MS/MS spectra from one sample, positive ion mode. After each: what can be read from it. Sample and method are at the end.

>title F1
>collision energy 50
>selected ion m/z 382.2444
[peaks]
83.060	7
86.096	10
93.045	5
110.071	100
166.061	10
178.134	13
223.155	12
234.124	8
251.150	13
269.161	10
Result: Tentatively CCC(C)C(N)C(=O)NC(Cc1cnc[nH]1)C(=O)NC(CC(C)C)C(=O)O or a related isomer (C18H31N5O4, [M+H]+). Likely class: Polypeptides. Confidence 0.53. Eluted at 5.3 min.
Assigned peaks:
m/z 83.060 C4H7N2+
m/z 86.096 C5H12N+
m/z 93.045 C5H5N2+
m/z 110.071 C5H8N3+
m/z 166.061 C7H8N3O2+
m/z 178.134 C10H16N3+
m/z 223.155 C11H19N4O+
m/z 234.124 C12H16N3O2+
m/z 251.150 C12H19N4O2+
m/z 269.161 C12H21N4O3+
Ranked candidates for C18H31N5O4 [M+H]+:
CC(C)CC(N)C(=O)NC(Cc1cnc[nH]1)C(=O)NC(CC(C)C)C(=O)O, p=0.15
CCC(C)C(NC(=O)C(Cc1cnc[nH]1)NC(=O)C(N)CC(C)C)C(=O)O, p=0.09
CCC(C)C(N)C(=O)NC(Cc1cnc[nH]1)C(=O)NC(CC(C)C)C(=O)O, p=0.05
CCC(C)C(N)C(=O)NC(Cc1cnc[nH]1)C(=O)NC(C(=O)O)C(C)CC, p=0.04
something else, p=0.67

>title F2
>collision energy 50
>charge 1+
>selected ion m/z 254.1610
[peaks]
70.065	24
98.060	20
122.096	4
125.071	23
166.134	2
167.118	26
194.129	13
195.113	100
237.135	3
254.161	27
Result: Tentatively Verpacamide A, NC(N)=NCCCC1NC(=O)C2CCCN2C1=O or a related isomer (C11H19N5O2, [M+H]+). Likely class: Carboxylic acids and derivatives. Confidence 0.59. Eluted at 5.3 min.
Assigned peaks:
m/z 70.065 C4H8N+
m/z 98.060 C5H8NO+
m/z 125.071 C6H9N2O+
m/z 167.118 C9H15N2O+
m/z 194.129 C10H16N3O+
m/z 195.113 C10H15N2O2+
m/z 254.161 C11H20N5O2+ (precursor)
Ranked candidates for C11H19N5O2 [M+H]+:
Verpacamide A, NC(N)=NCCCC1NC(=O)C2CCCN2C1=O, p=0.59
something else, p=0.41

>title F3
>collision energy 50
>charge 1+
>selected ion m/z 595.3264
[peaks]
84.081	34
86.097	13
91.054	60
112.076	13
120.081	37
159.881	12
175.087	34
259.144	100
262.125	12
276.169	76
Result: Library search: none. No confident formula. Small ions: 120.081 C8H10N+, 112.076 C6H10NO+, 91.054 C7H7+, 86.097 C5H12N+, 84.081 C5H10N+. Commonly read as 120.081 (phenylalanine immonium), 91.054 (benzyl or tropylium), 84.081 (lysine or pipecolate immonium), though other structures fit. Eluted at 5.3 min.

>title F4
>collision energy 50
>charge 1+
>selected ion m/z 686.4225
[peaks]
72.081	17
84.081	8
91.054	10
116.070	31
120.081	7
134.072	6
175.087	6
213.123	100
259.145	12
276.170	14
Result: Best ion formula, uncertain: C35H56N7O7+. Confidence 0.67. Eluted at 5.3 min.
Assigned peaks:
m/z 72.081 C4H10N+
m/z 84.081 C5H10N+
m/z 91.054 C7H7+
m/z 116.070 C5H10NO2+
m/z 120.081 C8H10N+
m/z 175.087 C10H11N2O+
m/z 213.123 C10H17N2O3+
m/z 259.145 C15H19N2O2+
m/z 276.170 C15H22N3O2+

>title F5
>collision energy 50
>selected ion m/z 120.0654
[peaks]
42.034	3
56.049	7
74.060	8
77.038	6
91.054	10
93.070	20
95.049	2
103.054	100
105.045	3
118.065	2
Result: Composition C4H10NO3+; not identified further. The spectrum may be mixed. Eluted at 5.3 min.

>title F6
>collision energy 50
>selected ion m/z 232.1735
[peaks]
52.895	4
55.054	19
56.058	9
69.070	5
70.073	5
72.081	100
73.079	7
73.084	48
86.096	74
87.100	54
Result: Tentatively ValylIsoleucine, CCC(C)C(NC(=O)C(N)C(C)C)C(=O)O or a related isomer (C11H22N2O3, [M+H]+). Likely class: Carboxylic acids and derivatives. The selected precursor is its M+1 isotope peak. Confidence 0.51. Eluted at 5.3 min.

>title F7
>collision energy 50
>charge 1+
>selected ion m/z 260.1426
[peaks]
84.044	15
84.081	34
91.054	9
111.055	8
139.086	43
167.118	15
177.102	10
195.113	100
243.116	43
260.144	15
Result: C11H22N3O2S+; most likely C11H21N3O2S as [M+H]+. No structure assigned. Confidence 0.87. Eluted at 5.3 min.
Assigned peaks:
m/z 84.044 C4H6NO+
m/z 84.081 C5H10N+
m/z 91.054 C7H7+
m/z 111.055 C5H7N2O+
m/z 139.086 C7H11N2O+
m/z 167.118 C9H15N2O+
m/z 177.102 C10H13N2O+
m/z 195.113 C10H15N2O2+
m/z 243.116 C11H19N2O2S+
m/z 260.144 C11H22N3O2S+ (precursor)

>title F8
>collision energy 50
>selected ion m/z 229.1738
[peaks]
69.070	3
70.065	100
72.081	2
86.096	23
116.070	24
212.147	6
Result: Composition C11H22N3O2+; not identified further. The selected precursor is its M+1 isotope peak. Confidence 0.95. The spectrum may be mixed. Eluted at 5.3 min.

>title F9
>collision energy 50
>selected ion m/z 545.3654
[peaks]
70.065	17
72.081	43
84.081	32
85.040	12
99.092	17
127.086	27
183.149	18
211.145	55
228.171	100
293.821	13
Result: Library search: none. No confident formula. Small ions: 127.086 C6H11N2O+, 99.092 C5H11N2+, 85.040 C3H5N2O+, 84.081 C5H10N+, 72.081 C4H10N+, 70.065 C4H8N+. Commonly read as 84.081 (lysine or pipecolate immonium), 70.065 (proline immonium), though other structures fit. Eluted at 5.3 min.

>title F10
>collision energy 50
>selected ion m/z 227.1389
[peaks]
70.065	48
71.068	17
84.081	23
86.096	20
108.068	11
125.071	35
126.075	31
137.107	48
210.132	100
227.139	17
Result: C11H19N2O3+; most likely C11H18N2O3 as [M+H]+. No structure assigned. Likely class: Carboxylic acids and derivatives. Confidence 0.92. The spectrum may be mixed. Eluted at 5.3 min.
Assigned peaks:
m/z 70.065 C4H8N+
m/z 84.081 C5H10N+
m/z 86.096 C5H12N+
m/z 108.068 C6H8N2+•
m/z 125.071 C6H9N2O+
m/z 137.107 C8H13N2+
m/z 227.139 C11H19N2O3+ (precursor)
Ranked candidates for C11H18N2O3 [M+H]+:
cyclo(2-Hydroxy-Pro-Leu), CC(C)CC1NC(=O)C2(O)CCCN2C1=O, p=0.11
CCC(C)C1(O)NC(=O)C2CCCN2C1=O, p=0.05
CC(C)CC1NC(=O)C2C(O)CCN2C1=O, p=0.05
CCC(C)C1NC(=O)C2CCC(O)N2C1=O, p=0.04
something else, p=0.75

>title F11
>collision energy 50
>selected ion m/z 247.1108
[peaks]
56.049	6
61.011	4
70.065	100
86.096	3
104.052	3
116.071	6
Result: [M+H]+ of C10H18N2O3S; probably Methionylproline, CSCCC(N)C(=O)N1CCCC1C(=O)O or a near isomer. Likely class: Carboxylic acids and derivatives. Confidence 0.73. Eluted at 5.3 min.
Assigned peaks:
m/z 56.049 C3H6N+
m/z 70.065 C4H8N+
m/z 116.071 C5H10NO2+
Ranked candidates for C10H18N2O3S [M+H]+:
Methionylproline, CSCCC(N)C(=O)N1CCCC1C(=O)O, p=0.73
Prolyl-Methionine, CSCCC(NC(=O)C1CCCN1)C(=O)O, p=0.04
something else, p=0.23

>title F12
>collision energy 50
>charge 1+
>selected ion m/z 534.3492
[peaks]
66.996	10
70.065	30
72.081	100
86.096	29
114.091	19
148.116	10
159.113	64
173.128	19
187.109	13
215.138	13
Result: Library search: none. Tentative formulas, best first: C24H48N5O8+ 0.12. Small ions: 173.128 C8H17N2O2+, 159.113 C7H15N2O2+, 114.091 C6H12NO+, 86.096 C5H12N+, 72.081 C4H10N+, 70.065 C4H8N+. Commonly read as 86.096 (leucine or isoleucine immonium), 70.065 (proline immonium), though other structures fit. Eluted at 5.3 min.

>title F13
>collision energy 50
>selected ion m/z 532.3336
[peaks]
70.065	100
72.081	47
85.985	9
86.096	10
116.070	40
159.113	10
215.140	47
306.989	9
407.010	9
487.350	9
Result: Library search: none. No confident formula. Small ions: 159.113 C7H15N2O2+, 116.070 C5H10NO2+, 72.081 C4H10N+, 70.065 C4H8N+. Commonly read as 70.065 (proline immonium), though other structures fit. Eluted at 5.3 min.

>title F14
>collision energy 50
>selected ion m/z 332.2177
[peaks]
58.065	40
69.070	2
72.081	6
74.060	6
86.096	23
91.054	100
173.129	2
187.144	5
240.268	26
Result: C15H30N3O5+; most likely C15H29N3O5 as [M+H]+. No structure assigned. A better scan would help confirm this. Confidence 0.92. The spectrum may be mixed. Eluted at 5.3 min.
Assigned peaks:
m/z 58.065 C3H8N+
m/z 72.081 C4H10N+
m/z 74.060 C3H8NO+
m/z 86.096 C5H12N+
m/z 91.054 C7H7+
m/z 187.144 C9H19N2O2+
Ranked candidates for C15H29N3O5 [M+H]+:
Ile-Thr-Val, CCC(C)C(N)C(=O)NC(C(=O)NC(C(=O)O)C(C)C)C(C)O, p=0.45
Leu-Thr-Val, CC(C)CC(N)C(=O)NC(C(=O)NC(C(=O)O)C(C)C)C(C)O, p=0.07
something else, p=0.48

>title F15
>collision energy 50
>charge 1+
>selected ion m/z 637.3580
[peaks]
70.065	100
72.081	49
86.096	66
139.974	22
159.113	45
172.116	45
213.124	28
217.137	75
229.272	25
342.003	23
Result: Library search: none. No confident formula. Small ions: 159.113 C7H15N2O2+, 86.096 C5H12N+, 72.081 C4H10N+, 70.065 C4H8N+. Commonly read as 86.096 (leucine or isoleucine immonium), 70.065 (proline immonium), though other structures fit. Eluted at 5.3 min.

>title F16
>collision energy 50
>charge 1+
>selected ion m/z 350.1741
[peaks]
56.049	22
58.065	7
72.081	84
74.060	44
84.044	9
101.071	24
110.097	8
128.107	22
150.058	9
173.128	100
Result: Tentatively Thr-Val-Met, CSCCC(NC(=O)C(NC(=O)C(N)C(C)O)C(C)C)C(=O)O or a related isomer (C14H27N3O5S, [M+H]+). Likely class: Carboxylic acids and derivatives. Confidence 0.68. Eluted at 5.3 min.
Assigned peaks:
m/z 56.049 C3H6N+
m/z 58.065 C3H8N+
m/z 72.081 C4H10N+
m/z 74.060 C3H8NO+
m/z 84.044 C4H6NO+
m/z 101.071 C4H9N2O+
m/z 110.097 C7H12N+
m/z 128.107 C7H14NO+
m/z 150.058 C5H12NO2S+
m/z 173.128 C8H17N2O2+
Ranked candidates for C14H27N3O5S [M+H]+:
Thr-Val-Met, CSCCC(NC(=O)C(NC(=O)C(N)C(C)O)C(C)C)C(=O)O, p=0.68
Val-Thr-Met, CSCCC(NC(=O)C(NC(=O)C(N)C(C)C)C(C)O)C(=O)O, p=0.05
something else, p=0.27

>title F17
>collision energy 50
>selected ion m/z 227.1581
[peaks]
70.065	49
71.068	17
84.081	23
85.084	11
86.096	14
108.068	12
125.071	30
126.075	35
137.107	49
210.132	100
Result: C11H20N3O2+; most likely C11H19N3O2 as [M+H]+. No structure assigned. Likely class: Carboxylic acids and derivatives. The selected precursor is its M+1 isotope peak. Confidence 0.77. Eluted at 5.3 min.

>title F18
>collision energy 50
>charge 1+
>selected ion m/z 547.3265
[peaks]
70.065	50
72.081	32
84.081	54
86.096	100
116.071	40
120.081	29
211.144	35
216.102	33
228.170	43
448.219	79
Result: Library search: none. No confident formula. Small ions: 120.081 C8H10N+, 116.071 C5H10NO2+, 86.096 C5H12N+, 84.081 C5H10N+, 72.081 C4H10N+, 70.065 C4H8N+. Commonly read as 120.081 (phenylalanine immonium), 86.096 (leucine or isoleucine immonium), 84.081 (lysine or pipecolate immonium), though other structures fit. Eluted at 5.3 min.

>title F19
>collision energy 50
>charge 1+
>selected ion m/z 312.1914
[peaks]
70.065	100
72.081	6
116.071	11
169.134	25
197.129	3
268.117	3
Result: Tentatively Pro-Val-Pro, CC(C)C(NC(=O)C1CCCN1)C(=O)N1CCCC1C(=O)O or a related isomer (C15H25N3O4, [M+H]+). Likely class: Carboxylic acids and derivatives. Confidence 0.64. Eluted at 5.3 min.
Assigned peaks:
m/z 70.065 C4H8N+
m/z 72.081 C4H10N+
m/z 116.071 C5H10NO2+
m/z 169.134 C9H17N2O+
Ranked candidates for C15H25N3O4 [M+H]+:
Pro-Val-Pro, CC(C)C(NC(=O)C1CCCN1)C(=O)N1CCCC1C(=O)O, p=0.64
Val-pro-pro, CC(C)C(N)C(=O)N1CCCC1C(=O)N1CCCC1C(=O)O, p=0.06
something else, p=0.30

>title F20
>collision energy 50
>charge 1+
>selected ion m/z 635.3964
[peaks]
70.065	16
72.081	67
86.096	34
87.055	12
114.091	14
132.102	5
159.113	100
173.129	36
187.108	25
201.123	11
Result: Best ion formula, uncertain: C28H55N6O10+. This ion alone may not settle the call. Confidence 0.64. Eluted at 5.3 min.
Assigned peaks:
m/z 70.065 C4H8N+
m/z 72.081 C4H10N+
m/z 86.096 C5H12N+
m/z 87.055 C3H7N2O+
m/z 114.091 C6H12NO+
m/z 132.102 C6H14NO2+
m/z 159.113 C7H15N2O2+
m/z 173.129 C8H17N2O2+
m/z 187.108 C8H15N2O3+
m/z 201.123 C9H17N2O3+

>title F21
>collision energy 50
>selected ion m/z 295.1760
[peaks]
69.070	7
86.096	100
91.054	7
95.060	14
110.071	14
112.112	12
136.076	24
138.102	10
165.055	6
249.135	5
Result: Best ion formula, uncertain: C14H23N4O3+. This ion alone may not settle the call. Confidence 0.69. The spectrum may be mixed. Eluted at 5.3 min.
Assigned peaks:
m/z 69.070 C5H9+
m/z 86.096 C5H12N+
m/z 91.054 C7H7+
m/z 95.060 C5H7N2+
m/z 110.071 C5H8N3+
m/z 112.112 C7H14N+
m/z 136.076 C8H10NO+
m/z 138.102 C7H12N3+
m/z 165.055 C9H9O3+
m/z 249.135 C12H17N4O2+

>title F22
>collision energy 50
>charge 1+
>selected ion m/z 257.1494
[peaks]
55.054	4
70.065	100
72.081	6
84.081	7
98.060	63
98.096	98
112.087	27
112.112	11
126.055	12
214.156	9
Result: C12H21N2O4+; most likely C12H20N2O4 as [M+H]+. No structure assigned. Likely class: Carboxylic acids and derivatives. Confidence 0.77. The spectrum may be mixed. Eluted at 5.4 min.
Assigned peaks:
m/z 70.065 C4H8N+
m/z 72.081 C4H10N+
m/z 84.081 C5H10N+
m/z 98.060 C5H8NO+
m/z 98.096 C6H12N+
m/z 112.112 C7H14N+
m/z 126.055 C6H8NO2+
Ranked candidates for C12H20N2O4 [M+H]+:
CCC(C)C(NC(=O)C1CCCN1C=O)C(=O)O (in silico), p=0.08
CC(C)CC(NC(=O)C1CCCN1C=O)C(=O)O (in silico), p=0.07
something else, p=0.85

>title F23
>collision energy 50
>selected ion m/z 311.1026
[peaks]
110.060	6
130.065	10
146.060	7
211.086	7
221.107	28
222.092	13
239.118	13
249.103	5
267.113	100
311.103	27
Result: C17H15N2O4+; most likely C17H14N2O4 as [M+H]+. No structure assigned. Confidence 0.73. Eluted at 5.4 min.
Assigned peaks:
m/z 110.060 C6H8NO+
m/z 130.065 C9H8N+
m/z 146.060 C9H8NO+
m/z 211.086 C13H11N2O+
m/z 221.107 C15H13N2+
m/z 222.092 C15H12NO+
m/z 239.118 C15H15N2O+
m/z 249.103 C16H13N2O+
m/z 267.113 C16H15N2O2+
m/z 311.103 C17H15N2O4+ (precursor)

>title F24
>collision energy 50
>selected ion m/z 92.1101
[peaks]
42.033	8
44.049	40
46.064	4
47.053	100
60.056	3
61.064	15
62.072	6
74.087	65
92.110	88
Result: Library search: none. No confident formula. Losses from the precursor: C2H7N to 47.053. Eluted at 5.4 min.

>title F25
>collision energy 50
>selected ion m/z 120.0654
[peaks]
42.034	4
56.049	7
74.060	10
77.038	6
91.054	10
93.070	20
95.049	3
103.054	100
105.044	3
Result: Composition C4H10NO3+; not identified further. The spectrum may be mixed. Eluted at 5.4 min.

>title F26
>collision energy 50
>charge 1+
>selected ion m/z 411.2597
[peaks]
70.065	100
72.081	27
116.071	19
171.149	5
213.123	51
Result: Tentatively CC(C)C(N)C(=O)NC(C(=O)N1CCCC1C(=O)N1CCCC1C(=O)O)C(C)C or a related isomer (C20H34N4O5, [M+H]+). Likely class: Polypeptides. Confidence 0.57. Eluted at 5.4 min.
Assigned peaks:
m/z 70.065 C4H8N+
m/z 72.081 C4H10N+
m/z 116.071 C5H10NO2+
m/z 171.149 C9H19N2O+
m/z 213.123 C10H17N2O3+
Ranked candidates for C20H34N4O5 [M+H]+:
CC(C)C(N)C(=O)NC(C(=O)N1CCCC1C(=O)N1CCCC1C(=O)O)C(C)C, p=0.57
something else, p=0.43

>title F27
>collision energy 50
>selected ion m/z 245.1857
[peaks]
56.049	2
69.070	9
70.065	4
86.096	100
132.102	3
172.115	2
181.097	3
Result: Tentatively H-Leu-Ile-OH, CCC(C)C(NC(=O)C(N)CC(C)C)C(=O)O or a related isomer (C12H24N2O3, [M+H]+). Likely class: Carboxylic acids and derivatives. Confidence 0.57. Eluted at 5.4 min.
Assigned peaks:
m/z 69.070 C5H9+
m/z 86.096 C5H12N+

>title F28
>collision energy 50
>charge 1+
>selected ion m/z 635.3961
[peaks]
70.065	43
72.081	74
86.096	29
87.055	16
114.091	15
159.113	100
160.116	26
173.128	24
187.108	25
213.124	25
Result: Best ion formula, uncertain: C28H55N6O10+. This ion alone may not settle the call. Confidence 0.60. Eluted at 5.4 min.
Assigned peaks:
m/z 70.065 C4H8N+
m/z 72.081 C4H10N+
m/z 86.096 C5H12N+
m/z 87.055 C3H7N2O+
m/z 114.091 C6H12NO+
m/z 159.113 C7H15N2O2+
m/z 173.128 C8H17N2O2+
m/z 187.108 C8H15N2O3+
m/z 213.124 C10H17N2O3+

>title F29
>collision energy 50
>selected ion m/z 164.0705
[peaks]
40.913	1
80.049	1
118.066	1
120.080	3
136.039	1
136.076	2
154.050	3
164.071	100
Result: Composition C9H10NO2+; not identified further. Likely class: Pyridines and derivatives. Confidence 1.00. Eluted at 5.4 min.
Assigned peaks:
m/z 80.049 C5H6N+
m/z 118.066 C8H8N+
m/z 120.080 C8H10N+
m/z 136.039 C7H6NO2+
m/z 136.076 C8H10NO+
m/z 164.071 C9H10NO2+ (precursor)
Ranked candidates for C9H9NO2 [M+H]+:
2-cyclopropylpyridine-4-carboxylic acid, O=C(O)c1ccnc(C2CC2)c1, p=0.19
something else, p=0.81

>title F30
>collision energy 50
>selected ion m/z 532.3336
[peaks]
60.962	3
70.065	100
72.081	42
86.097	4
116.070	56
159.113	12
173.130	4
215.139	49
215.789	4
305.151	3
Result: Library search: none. No confident formula. Small ions: 116.070 C5H10NO2+, 72.081 C4H10N+, 70.065 C4H8N+. Commonly read as 70.065 (proline immonium), though other structures fit. Eluted at 5.4 min.

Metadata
Source: Escherichia coli
MS platform: Thermo Orbitrap Exploris 240
Strain: clinical isolate
Material: culture supernatant
Dose: 4x MIC
Time: 0 h
Data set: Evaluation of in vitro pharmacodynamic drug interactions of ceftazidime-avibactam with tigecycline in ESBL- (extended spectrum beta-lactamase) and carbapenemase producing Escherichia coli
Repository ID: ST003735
